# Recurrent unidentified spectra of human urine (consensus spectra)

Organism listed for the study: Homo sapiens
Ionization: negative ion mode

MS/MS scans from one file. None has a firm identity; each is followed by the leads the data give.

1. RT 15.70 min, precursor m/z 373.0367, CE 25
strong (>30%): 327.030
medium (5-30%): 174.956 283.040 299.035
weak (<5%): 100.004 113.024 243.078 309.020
Precursor loses CH2O2 to 327.030. Candidate ion formulas, none certain: C15H15Cl2N2O5- (score 0.61, explains 91%). Under C15H15Cl2N2O5-: assigned ions: 327.030 C14H13Cl2N2O3-, 299.035 C13H13Cl2N2O2-, 283.040 C13H13Cl2N2O-, 113.024 C5H5O3-. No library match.

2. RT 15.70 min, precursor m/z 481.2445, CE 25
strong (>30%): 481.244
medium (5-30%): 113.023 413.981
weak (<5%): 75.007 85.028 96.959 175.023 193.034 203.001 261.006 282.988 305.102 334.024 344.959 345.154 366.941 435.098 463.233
Best ion formula, uncertain: C25H37O9-.

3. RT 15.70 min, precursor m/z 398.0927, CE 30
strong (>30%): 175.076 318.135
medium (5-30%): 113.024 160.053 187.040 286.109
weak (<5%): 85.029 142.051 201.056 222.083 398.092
Precursor loses SO3 to 318.135. Fragments with one fitting formula: 113.024 C5H5O3-. No confident formula. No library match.

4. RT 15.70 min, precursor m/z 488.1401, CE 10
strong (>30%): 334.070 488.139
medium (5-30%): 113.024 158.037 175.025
Best ion formula, uncertain: C24H26NO8S-.
Peak assignments: 113.024 C5H5O3-; 158.037 C10H6O2-•; 175.025 C6H7O6-; 488.139 C24H26NO8S- (precursor)
Ranked candidates: 4-Hydroxy duloxetine glucuronide, CNCCC(Oc1ccc(OC2OC(C(=O)O)C(O)C(O)C2O)c2ccccc12)c1cccs1 as [M-H]-, p=0.39; Fasidotril, CC(=O)SCC(Cc1ccc2c(c1)OCO2)C(=O)NC(C)C(=O)OCc1ccccc1 as [M+HCOO]-, p=0.06; something else, p=0.55

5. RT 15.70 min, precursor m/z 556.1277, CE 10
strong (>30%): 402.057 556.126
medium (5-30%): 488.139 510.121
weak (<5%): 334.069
Precursor loses CH2O2 to 510.121. Candidate ion formulas, none certain: C30H22NO10- (score 0.27, explains 100%). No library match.

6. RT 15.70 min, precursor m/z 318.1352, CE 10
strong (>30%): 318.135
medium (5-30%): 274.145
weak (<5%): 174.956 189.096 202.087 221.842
Ion C17H20NO5-, likely [M-H]- of C17H21NO5; structure open.
Peak assignments: 202.087 C12H12NO2-; 274.145 C16H20NO3-; 318.135 C17H20NO5- (precursor)
Ranked candidates for C17H21NO5 [M-H]-: COc1ccc(C2(CNC(=O)C=CC(=O)O)CCOCC2)cc1, p=0.09; CC1(C(=O)O)CCCC2(C)c3cc(O)c([N+](=O)[O-])cc3CCC12, p=0.03; something else, p=0.88

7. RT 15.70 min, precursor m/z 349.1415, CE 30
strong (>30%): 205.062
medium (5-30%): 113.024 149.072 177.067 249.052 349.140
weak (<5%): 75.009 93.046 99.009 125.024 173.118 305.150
Fragments with one fitting formula: 113.024 C5H5O3-. Candidate ion formulas, none certain: C17H21N2O6- (score 0.32, explains 94%). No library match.

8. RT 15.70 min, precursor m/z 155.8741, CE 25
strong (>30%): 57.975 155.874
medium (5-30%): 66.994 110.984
Likely inorganic or metal-containing ion.

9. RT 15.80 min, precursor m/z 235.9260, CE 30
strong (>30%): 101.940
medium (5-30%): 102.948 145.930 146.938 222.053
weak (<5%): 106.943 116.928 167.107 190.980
Likely inorganic or metal-containing ion.

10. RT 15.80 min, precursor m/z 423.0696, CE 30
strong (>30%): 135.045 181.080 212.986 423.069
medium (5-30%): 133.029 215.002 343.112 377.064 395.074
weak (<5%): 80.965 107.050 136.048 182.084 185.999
Best ion formula, uncertain: C18H19N2O6S2-.
Peak assignments: 107.050 C7H7O-; 133.029 C8H5O2-; 135.045 C8H7O2-; 181.080 C9H13N2S-; 212.986 C8H5O5S-; 215.002 C8H7O5S-; 343.112 C18H19N2O3S-; 377.064 C17H17N2O4S2-; 395.074 C17H19N2O5S2-; 423.069 C18H19N2O6S2- (precursor)

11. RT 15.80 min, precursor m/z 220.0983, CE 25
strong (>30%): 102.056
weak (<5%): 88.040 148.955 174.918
Ion C12H14NO3-, likely [M-H]- of C12H15NO3; structure open.
Peak assignments: 102.056 C4H8NO2-
Ranked candidates for C12H15NO3 [M-H]-: 4-[(2-phenylacetyl)amino]butanoic acid, O=C(O)CCCNC(=O)Cc1ccccc1, p=0.10; 2-methyl-2-[(2-phenylacetyl)amino]propanoic acid, CC(C)(NC(=O)Cc1ccccc1)C(=O)O, p=0.07; something else, p=0.83

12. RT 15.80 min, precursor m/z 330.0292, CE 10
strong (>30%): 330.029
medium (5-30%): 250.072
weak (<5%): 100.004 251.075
Ion C12H12NO8S-, likely [M-H]- of C12H13NO8S; structure open. This scan alone may not settle the call.
Peak assignments: 250.072 C12H12NO5-; 330.029 C12H12NO8S- (precursor)

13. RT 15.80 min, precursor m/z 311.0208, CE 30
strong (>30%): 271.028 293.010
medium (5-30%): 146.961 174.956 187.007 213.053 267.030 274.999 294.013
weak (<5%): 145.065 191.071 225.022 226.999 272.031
Precursor loses H2O to 293.010, 2 H2O to 274.999, CO2 to 267.030. No confident formula. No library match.

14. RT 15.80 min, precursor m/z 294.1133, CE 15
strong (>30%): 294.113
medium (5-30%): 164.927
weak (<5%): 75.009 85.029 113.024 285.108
Fragments with one fitting formula: 113.024 C5H5O3-, 85.029 C4H5O2-, 75.009 C2H3O3-. No confident formula. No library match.

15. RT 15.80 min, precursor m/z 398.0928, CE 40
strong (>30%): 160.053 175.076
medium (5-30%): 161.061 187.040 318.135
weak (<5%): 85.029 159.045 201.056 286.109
Precursor loses SO3 to 318.135. Candidate ion formulas, none certain: C17H20NO8S- (score 0.54, explains 90%). Top candidate: [M-H]- of C17H21NO8S. Under C17H20NO8S-: assigned ions: 318.135 C17H20NO5-, 286.109 C16H16NO4-, 201.056 C12H9O3-, 187.040 C11H7O3-, 175.076 C11H11O2-, 161.061 C10H9O2-. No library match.

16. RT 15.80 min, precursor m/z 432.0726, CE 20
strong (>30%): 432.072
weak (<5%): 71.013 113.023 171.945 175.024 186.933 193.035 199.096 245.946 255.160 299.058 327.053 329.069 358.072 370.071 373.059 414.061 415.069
Precursor loses H2O to 414.061, C2H2O3 to 358.072. Fragments with one fitting formula: 71.013 C3H3O2-. No confident formula. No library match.

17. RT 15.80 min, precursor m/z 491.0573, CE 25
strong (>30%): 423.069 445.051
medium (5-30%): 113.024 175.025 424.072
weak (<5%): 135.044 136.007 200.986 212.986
Best ion formula, uncertain: C19H20N2NaO8S2-. Another ion of the same compound would help confirm this.
Peak assignments: 113.024 C5H5O3-; 136.007 C3H6NO3S-; 200.986 C7H5O5S-; 445.051 C18H18N2NaO6S2-

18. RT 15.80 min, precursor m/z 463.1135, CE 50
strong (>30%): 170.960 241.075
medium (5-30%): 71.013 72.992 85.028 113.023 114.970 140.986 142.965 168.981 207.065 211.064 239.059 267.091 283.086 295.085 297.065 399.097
Precursor loses CH2O2 + H2O to 399.097. Fragments with one fitting formula: 72.992 C2HO3-, 71.013 C3H3O2-. No confident formula. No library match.

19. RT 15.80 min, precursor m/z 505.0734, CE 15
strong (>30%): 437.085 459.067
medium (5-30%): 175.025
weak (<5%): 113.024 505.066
Precursor loses CH2O2 to 459.067. Candidate ion formulas, none certain: C21H17N2O13- (score 0.39, explains 94%); C25H17N2O8S- (score 0.08, explains 94%). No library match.

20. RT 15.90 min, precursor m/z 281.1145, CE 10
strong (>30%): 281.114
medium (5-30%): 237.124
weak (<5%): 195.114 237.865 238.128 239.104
Ion C13H17N2O5-, likely [M-H]- of C13H18N2O5; structure open.
Peak assignments: 195.114 C10H15N2O2-; 237.124 C12H17N2O3-; 239.104 C11H15N2O4-; 281.114 C13H17N2O5- (precursor)

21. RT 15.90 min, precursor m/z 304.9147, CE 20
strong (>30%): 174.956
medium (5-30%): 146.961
Likely inorganic or metal-containing ion. This scan alone may not settle the call.

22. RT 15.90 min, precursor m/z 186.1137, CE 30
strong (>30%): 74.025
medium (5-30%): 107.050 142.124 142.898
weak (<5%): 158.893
Tentatively N-Heptanoylglycine, CCCCCCC(=O)NCC(=O)O (C9H17NO3, [M-H]-). Class: Carboxylic acids and derivatives.
Peak assignments: 74.025 C2H4NO2-; 107.050 C7H7O-; 142.124 C8H16NO-
Ranked candidates for C9H17NO3 [M-H]-: N-Heptanoylglycine, CCCCCCC(=O)NCC(=O)O, p=0.54; 4-methylhexanoylglycine, CCC(C)CCC(=O)NCC(=O)O, p=0.03; something else, p=0.43

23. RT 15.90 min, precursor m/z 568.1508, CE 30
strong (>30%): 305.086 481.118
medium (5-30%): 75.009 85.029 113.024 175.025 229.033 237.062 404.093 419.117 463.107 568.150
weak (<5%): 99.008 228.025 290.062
Fragments with one fitting formula: 113.024 C5H5O3-, 75.009 C2H3O3-. Candidate ion formulas, none certain: C25H30NO12S- (score 0.24, explains 97%). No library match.

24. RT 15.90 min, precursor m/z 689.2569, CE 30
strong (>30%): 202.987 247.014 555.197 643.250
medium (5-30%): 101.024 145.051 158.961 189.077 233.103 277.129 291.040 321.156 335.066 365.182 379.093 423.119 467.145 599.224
Precursor loses CH2O2 to 643.250. Fragments with one fitting formula: 101.024 C4H5O3-. No confident formula. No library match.

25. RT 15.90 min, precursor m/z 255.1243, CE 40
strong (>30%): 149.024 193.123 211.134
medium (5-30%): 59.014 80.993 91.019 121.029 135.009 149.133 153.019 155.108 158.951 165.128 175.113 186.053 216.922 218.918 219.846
Ion C13H19O5-, likely [M-H]- of C13H20O5; structure open.
Peak assignments: 59.014 C2H3O2-; 121.029 C7H5O2-; 149.133 C11H17-; 153.019 C7H5O4-; 155.108 C9H15O2-; 165.128 C11H17O-; 175.113 C12H15O-; 193.123 C12H17O2-; 211.134 C12H19O3-
